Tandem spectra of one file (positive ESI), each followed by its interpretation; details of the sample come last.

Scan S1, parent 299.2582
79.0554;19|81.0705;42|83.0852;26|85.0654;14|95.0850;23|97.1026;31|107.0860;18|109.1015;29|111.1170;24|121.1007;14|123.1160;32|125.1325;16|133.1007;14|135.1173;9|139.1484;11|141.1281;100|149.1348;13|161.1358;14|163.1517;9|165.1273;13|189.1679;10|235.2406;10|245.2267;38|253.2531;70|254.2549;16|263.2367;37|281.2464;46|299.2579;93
Likely formula C18H34O3 ([M+H]+, ion C18H35O3+). Retention 306 s.
Candidates for C18H34O3 [M+H]+, with the chance of each: 10-Oxooctadecanoic acid, CCCCCCCCC(=O)CCCCCCCCC(=O)O (26%); FA 18:1+1O, CCCCCCCCC1OC1CCCCCCCC(=O)O (5%); none of these (69%)
Peak formulas, by exact mass: 299.2579 C18H35O3+ (precursor); 263.2367 C18H31O+ (loss of 2 H2O); 253.2531 C17H33O+ (loss of CH2O2); 245.2267 C18H29+ (loss of 3 H2O); 141.1281 C9H17O+; 139.1484 C10H19+; 135.1173 C10H15+; 133.1007 C10H13+; 125.1325 C9H17+; 123.1160 C9H15+; 121.1007 C9H13+; 111.1170 C8H15+; 109.1015 C8H13+; 107.0860 C8H11+; 95.0850 C7H11+; 85.0654 C5H9O+; 83.0852 C6H11+; 81.0705 C6H9+

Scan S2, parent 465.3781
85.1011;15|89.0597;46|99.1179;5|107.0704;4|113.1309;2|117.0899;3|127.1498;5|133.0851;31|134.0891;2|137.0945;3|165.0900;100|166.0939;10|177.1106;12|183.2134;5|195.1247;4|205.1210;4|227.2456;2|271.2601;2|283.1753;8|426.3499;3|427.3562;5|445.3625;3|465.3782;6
The ion is C25H53O7+. This scan alone may not settle the call. Retention 301 s.

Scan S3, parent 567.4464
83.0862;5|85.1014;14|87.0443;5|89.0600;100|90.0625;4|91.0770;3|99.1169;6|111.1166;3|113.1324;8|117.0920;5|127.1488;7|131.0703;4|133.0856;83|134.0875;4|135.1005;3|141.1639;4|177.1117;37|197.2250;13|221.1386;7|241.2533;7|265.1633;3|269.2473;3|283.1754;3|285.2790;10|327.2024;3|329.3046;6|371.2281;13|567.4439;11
[M+H]+ of C30H62O9; a weak lead is CCCCCCCCCCCCCCOCCOCCOCCOCCOCCOCCOCCOCCO or something close to it. Retention 314 s.
Candidates for C30H62O9 [M+H]+, with the chance of each: CCCCCCCCCCCCCCOCCOCCOCCOCCOCCOCCOCCOCCO (30%); none of these (70%)
Peak formulas, by exact mass: 567.4439 C30H63O9+ (precursor); 371.2281 C16H35O9+; 329.3046 C20H41O3+; 285.2790 C18H37O2+; 241.2533 C16H33O+; 221.1386 C10H21O5+; 177.1117 C8H17O4+; 133.0856 C6H13O3+; 131.0703 C6H11O3+; 127.1488 C9H19+; 117.0920 C6H13O2+; 113.1324 C8H17+; 99.1169 C7H15+; 89.0600 C4H9O2+; 87.0443 C4H7O2+; 85.1014 C6H13+; 83.0862 C6H11+

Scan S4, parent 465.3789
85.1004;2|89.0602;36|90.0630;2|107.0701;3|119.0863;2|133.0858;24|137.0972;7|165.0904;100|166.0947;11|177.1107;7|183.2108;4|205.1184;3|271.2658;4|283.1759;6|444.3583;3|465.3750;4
Likely formula C25H52O7 ([M+H]+, ion C25H53O7+). Retention 303 s.
Candidates for C25H52O7 [M+H]+, with the chance of each: CCCCCCCCCCCCCOCCOCCOCCOCCOCCOCCO (49%); CC(C)CCCCCCCCCCOCCOCCOCCOCCOCCOCCO (4%); none of these (47%)
Peak formulas, by exact mass: 465.3750 C25H53O7+ (precursor); 283.1759 C12H27O7+; 165.0904 C10H13O2+

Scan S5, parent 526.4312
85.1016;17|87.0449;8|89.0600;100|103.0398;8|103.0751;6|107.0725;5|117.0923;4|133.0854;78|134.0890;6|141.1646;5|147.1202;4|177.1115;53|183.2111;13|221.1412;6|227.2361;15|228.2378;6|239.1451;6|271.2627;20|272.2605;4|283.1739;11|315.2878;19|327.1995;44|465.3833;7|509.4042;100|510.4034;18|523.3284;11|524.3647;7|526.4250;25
Likely formula C27H56O8 ([M+NH4]+, ion C27H60NO8+). Class: Organooxygen compounds. Retention 299 s.
Candidates for C27H56O8 [M+NH4]+, with the chance of each: CCCCCCCCCCCCCOCCOCCOCCOCCOCCOCCOCCO (17%); CC(C)CCCCCCCCCCOCCOCCOCCOCCOCCOCCOCCO (16%); none of these (67%)
Peak formulas, by exact mass: 526.4250 C27H60NO8+ (precursor); 509.4042 C27H57O8+ (loss of NH3); 271.2627 C17H35O2+; 227.2361 C15H31O+; 183.2111 C13H27+; 141.1646 C10H21+; 103.0751 C5H11O2+; 103.0398 C4H7O3+; 87.0449 C4H7O2+; 85.1016 C6H13+

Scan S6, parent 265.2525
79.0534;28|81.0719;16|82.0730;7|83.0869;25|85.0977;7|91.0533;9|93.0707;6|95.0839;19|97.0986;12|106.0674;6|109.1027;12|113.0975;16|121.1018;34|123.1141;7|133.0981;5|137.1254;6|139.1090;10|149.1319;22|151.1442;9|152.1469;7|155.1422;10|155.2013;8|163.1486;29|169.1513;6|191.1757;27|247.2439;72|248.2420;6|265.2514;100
The ion is C18H33O+. Retention 298 s.

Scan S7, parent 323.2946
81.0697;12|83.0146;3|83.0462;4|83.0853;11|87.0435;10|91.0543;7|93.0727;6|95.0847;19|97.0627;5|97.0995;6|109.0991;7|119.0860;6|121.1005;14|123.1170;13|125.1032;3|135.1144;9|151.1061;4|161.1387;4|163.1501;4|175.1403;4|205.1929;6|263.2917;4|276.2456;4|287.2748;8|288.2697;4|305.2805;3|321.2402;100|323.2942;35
The ion is C21H39O2+. This scan alone may not settle the call. Retention 306 s.

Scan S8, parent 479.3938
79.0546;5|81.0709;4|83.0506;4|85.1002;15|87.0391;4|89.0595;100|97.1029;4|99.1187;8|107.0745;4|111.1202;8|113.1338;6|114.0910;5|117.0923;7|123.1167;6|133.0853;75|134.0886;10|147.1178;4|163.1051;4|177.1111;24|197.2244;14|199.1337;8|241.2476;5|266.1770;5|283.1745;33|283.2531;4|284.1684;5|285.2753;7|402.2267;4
Low-mass fragments fit 123.1167 C9H15+, 89.0595 C4H9O2+. Commonly read as 89.0595 (polyethylene glycol unit), though other structures fit. Tentative formulas, best first: C26H55O7+ (score 0.50, explains 40%). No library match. Retention 325 s.

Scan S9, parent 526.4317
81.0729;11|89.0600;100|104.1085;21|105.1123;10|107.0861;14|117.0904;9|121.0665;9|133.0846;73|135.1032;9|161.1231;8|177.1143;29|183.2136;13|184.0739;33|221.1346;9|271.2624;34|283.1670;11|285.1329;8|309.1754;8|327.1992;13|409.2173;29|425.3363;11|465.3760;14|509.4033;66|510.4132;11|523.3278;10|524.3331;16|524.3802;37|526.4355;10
Low-mass fragments fit 107.0861 C8H11+, 89.0600 C4H9O2+. Commonly read as 89.0600 (polyethylene glycol unit), though other structures fit. No formula scored well. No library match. Retention 300 s.

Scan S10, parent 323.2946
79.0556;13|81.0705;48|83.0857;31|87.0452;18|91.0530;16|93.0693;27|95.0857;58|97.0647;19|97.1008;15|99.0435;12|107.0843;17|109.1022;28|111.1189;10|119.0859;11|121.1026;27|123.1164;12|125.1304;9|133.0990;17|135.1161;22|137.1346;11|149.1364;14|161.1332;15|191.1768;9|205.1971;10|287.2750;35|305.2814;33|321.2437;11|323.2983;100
Mass differences fit 2 H2O to 287.2750. Low-mass fragments fit 123.1164 C9H15+, 119.0859 C9H11+, 97.1008 C7H13+, 97.0647 C6H9O+, 95.0857 C7H11+, 93.0693 C7H9+, 83.0857 C6H11+. No formula scored well. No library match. Retention 305 s.

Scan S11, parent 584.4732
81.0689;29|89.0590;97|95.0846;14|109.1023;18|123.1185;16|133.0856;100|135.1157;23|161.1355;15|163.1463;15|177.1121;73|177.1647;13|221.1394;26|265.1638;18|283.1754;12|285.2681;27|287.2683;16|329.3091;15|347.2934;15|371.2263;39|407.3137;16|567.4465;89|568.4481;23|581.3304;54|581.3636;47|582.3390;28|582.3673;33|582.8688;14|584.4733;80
[M+NH4]+ of C30H62O9; a weak lead is CCCCCCCCCCCCCCOCCOCCOCCOCCOCCOCCOCCOCCO or something close to it. Class: Organooxygen compounds. Retention 316 s.
Candidates for C30H62O9 [M+NH4]+, with the chance of each: CCCCCCCCCCCCCCOCCOCCOCCOCCOCCOCCOCCOCCO (70%); none of these (30%)
Peak formulas, by exact mass: 584.4733 C30H66NO9+ (precursor); 567.4465 C30H63O9+ (loss of NH3); 371.2263 C16H35O9+; 283.1754 C12H27O7+; 265.1638 C12H25O6+; 177.1647 C13H21+; 177.1121 C8H17O4+; 133.0856 C6H13O3+; 95.0846 C7H11+; 89.0590 C4H9O2+; 81.0689 C6H9+

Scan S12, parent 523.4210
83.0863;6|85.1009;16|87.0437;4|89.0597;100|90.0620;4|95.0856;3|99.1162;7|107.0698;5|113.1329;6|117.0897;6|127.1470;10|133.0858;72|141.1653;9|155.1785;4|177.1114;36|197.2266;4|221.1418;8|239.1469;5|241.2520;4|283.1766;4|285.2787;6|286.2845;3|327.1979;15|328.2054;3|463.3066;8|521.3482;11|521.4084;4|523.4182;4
[M+H]+ of C28H58O8; a weak lead is CCCCCCCCCCCCCCOCCOCCOCCOCCOCCOCCOCCO or something close to it. Retention 320 s.
Candidates for C28H58O8 [M+H]+, with the chance of each: CCCCCCCCCCCCCCOCCOCCOCCOCCOCCOCCOCCO (29%); none of these (71%)
Peak formulas, by exact mass: 523.4182 C28H59O8+ (precursor); 285.2787 C18H37O2+; 241.2520 C16H33O+; 197.2266 C14H29+; 155.1785 C11H23+; 113.1329 C8H17+; 107.0698 C4H11O3+; 99.1162 C7H15+; 85.1009 C6H13+; 83.0863 C6H11+

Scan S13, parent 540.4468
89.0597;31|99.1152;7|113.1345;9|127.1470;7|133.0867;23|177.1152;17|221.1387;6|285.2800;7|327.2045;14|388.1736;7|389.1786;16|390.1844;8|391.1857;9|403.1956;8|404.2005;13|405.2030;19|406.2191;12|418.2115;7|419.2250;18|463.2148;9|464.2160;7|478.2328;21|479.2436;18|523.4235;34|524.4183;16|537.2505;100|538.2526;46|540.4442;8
The ion is C28H62NO8+. This scan alone may not settle the call. Some main peaks are unassigned, so the spectrum may be mixed. Retention 321 s.

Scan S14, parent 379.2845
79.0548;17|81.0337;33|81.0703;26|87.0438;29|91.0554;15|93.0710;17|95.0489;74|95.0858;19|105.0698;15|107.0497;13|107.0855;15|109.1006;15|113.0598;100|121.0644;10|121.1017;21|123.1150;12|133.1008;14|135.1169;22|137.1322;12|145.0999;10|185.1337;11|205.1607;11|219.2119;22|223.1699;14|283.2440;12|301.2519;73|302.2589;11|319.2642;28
[M+H]+ of C23H38O4; a weak lead is Persenone A, CCCCCC=CCC=CCCCCCC=CC(=O)CC(O)COC(C)=O or something close to it. Retention 333 s.
Candidates for C23H38O4 [M+H]+, with the chance of each: Persenone A, CCCCCC=CCC=CCCCCCC=CC(=O)CC(O)COC(C)=O (51%); none of these (49%)
Peak formulas, by exact mass: 319.2642 C21H35O2+ (loss of C2H4O2); 301.2519 C21H33O+ (loss of C2H6O3); 223.1699 C14H23O2+; 137.1322 C10H17+; 135.1169 C10H15+; 133.1008 C10H13+; 121.1017 C9H13+; 121.0644 C8H9O+; 113.0598 C6H9O2+; 109.1006 C8H13+; 107.0855 C8H11+; 107.0497 C7H7O+; 105.0698 C8H9+; 95.0858 C7H11+; 95.0489 C6H7O+; 87.0438 C4H7O2+; 81.0703 C6H9+; 81.0337 C5H5O+; 79.0548 C6H7+

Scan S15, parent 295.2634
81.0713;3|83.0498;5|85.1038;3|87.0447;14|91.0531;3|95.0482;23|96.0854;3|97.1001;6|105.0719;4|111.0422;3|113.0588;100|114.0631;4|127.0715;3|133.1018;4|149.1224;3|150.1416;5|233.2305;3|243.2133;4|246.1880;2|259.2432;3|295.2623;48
Ion formula probably C19H35O2+. This scan alone may not settle the call. Retention 315 s.
Candidates for C19H34O2 [M+H]+, with the chance of each: tridecyl (2E,4E)-hexa-2,4-dienoate, CC=CC=CC(=O)OCCCCCCCCCCCCC (24%); tridecyl cyclopent-2-ene-1-carboxylate, CCCCCCCCCCCCCOC(=O)C1C=CCC1 (4%); tridecyl (E)-3-cyclopropylprop-2-enoate, CCCCCCCCCCCCCOC(=O)C=CC1CC1 (3%); none of these (69%)
Peak formulas, by exact mass: 295.2623 C19H35O2+ (precursor); 113.0588 C6H9O2+; 95.0482 C6H7O+; 87.0447 C4H7O2+; 83.0498 C5H7O+

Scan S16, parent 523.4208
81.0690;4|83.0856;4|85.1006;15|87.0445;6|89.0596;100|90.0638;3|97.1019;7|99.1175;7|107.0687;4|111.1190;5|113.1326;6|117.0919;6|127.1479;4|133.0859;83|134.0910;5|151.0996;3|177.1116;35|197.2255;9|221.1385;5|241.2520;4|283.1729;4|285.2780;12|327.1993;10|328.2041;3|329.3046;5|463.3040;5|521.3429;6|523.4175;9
[M+H]+ of C28H58O8; a weak lead is CCCCCCCCCCCCCCOCCOCCOCCOCCOCCOCCOCCO or something close to it. Retention 319 s.
Candidates for C28H58O8 [M+H]+, with the chance of each: CCCCCCCCCCCCCCOCCOCCOCCOCCOCCOCCOCCO (29%); none of these (71%)
Peak formulas, by exact mass: 523.4175 C28H59O8+ (precursor); 329.3046 C20H41O3+; 285.2780 C18H37O2+; 241.2520 C16H33O+; 197.2255 C14H29+; 117.0919 C6H13O2+; 113.1326 C8H17+; 99.1175 C7H15+; 97.1019 C7H13+; 87.0445 C4H7O2+; 85.1006 C6H13+; 83.0856 C6H11+

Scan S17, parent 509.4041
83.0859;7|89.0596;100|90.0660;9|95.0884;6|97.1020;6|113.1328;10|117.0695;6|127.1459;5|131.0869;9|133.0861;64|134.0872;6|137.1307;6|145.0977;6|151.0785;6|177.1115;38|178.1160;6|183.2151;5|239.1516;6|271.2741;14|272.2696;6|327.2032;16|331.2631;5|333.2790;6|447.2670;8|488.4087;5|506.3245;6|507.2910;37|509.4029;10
Likely formula C27H56O8 ([M+H]+, ion C27H57O8+). Class: Organooxygen compounds. Retention 299 s.
Peak formulas, by exact mass: 509.4029 C27H57O8+ (precursor); 117.0695 C9H9+; 113.1328 C8H17+; 97.1020 C7H13+; 83.0859 C6H11+

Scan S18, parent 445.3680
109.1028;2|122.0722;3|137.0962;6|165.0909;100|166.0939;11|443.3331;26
Likely formula C29H48O3 ([M+H]+, ion C29H49O3+). Class: Prenol lipids. Retention 304 s.
Candidates for C29H48O3 [M+H]+, with the chance of each: Cc1c(C)c2c(c(C)c1O)CCC(C)(CCCC(C)CCCC(C)CCCC(C)C=O)O2 (in silico) (8%); Cc1c(C)c2c(c(C)c1O)CC(=O)C(C)(CCCC(C)CCCC(C)CCCC(C)C)O2 (4%); Cc1c(C)c2c(c(C)c1O)CCC(C)(CCCC(C)CCCC(C)CCCC1(C)CO1)O2 (in silico) (4%); none of these (84%)
Peak formulas, by exact mass: 165.0909 C10H13O2+; 137.0962 C9H13O+

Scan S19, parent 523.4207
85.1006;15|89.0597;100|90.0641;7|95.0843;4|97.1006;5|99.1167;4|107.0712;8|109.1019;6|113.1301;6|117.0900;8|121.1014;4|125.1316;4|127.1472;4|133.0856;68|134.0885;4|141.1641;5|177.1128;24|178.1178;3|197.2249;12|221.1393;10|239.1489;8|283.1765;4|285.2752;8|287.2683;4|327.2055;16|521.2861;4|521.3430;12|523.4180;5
[M+H]+ of C28H58O8; a weak lead is CCCCCCCCCCCCCCOCCOCCOCCOCCOCCOCCOCCO or something close to it. Class: Organooxygen compounds. Retention 317 s.
Candidates for C28H58O8 [M+H]+, with the chance of each: CCCCCCCCCCCCCCOCCOCCOCCOCCOCCOCCOCCO (29%); none of these (71%)
Peak formulas, by exact mass: 523.4180 C28H59O8+ (precursor); 239.1489 C10H23O6+; 141.1641 C10H21+; 127.1472 C9H19+; 125.1316 C9H17+; 109.1019 C8H13+; 107.0712 C4H11O3+; 97.1006 C7H13+; 85.1006 C6H13+

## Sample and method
Sample origin: Homo sapiens
Mass spectrometer: maXis
Study design: Fecal samples from American Gut participants were profiled by untargeted LC-MS/MS to demonstrate feature-based molecular networking. Participants are grouped by how many types of plants they eat per week, and other lifestyle factors are recorded.
Preparation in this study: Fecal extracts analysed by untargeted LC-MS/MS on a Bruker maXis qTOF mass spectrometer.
Plant types per week: fewer than 5
Material: feces
Method: maXis qTOF LC-MS/MS
Project: Feature-Based Molecular Networking Workshop - American Gut subset with metadata for plant consumption
Accession: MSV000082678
